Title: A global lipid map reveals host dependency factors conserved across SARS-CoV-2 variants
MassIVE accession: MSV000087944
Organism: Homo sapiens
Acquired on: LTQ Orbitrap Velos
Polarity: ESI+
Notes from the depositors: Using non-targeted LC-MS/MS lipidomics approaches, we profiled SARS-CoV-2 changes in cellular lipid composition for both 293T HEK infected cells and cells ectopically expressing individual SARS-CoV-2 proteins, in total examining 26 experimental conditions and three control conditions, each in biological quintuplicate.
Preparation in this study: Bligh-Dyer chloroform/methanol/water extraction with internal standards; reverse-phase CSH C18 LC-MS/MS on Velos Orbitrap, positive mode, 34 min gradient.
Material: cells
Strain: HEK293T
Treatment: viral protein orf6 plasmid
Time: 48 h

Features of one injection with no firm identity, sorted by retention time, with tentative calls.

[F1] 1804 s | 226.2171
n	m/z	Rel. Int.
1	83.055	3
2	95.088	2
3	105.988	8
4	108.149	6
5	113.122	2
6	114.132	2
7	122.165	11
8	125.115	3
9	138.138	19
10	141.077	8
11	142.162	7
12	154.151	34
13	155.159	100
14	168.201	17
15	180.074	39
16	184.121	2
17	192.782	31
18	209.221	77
Ion formula probably C14H28NO+. This scan alone may not settle the call. Some main peaks are unassigned, so the spectrum may be mixed.

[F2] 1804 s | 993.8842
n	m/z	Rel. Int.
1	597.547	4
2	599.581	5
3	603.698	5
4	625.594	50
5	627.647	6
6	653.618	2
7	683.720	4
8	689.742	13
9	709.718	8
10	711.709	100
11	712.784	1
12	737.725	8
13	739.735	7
Composition C63H118NaO6+; not identified further. This scan alone may not settle the call.

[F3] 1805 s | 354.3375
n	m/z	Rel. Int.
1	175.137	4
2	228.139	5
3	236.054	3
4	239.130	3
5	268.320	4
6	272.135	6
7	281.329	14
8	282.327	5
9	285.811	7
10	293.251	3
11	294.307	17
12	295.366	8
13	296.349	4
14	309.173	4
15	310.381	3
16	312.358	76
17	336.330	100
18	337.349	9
Ion formula probably C22H44NO2+.
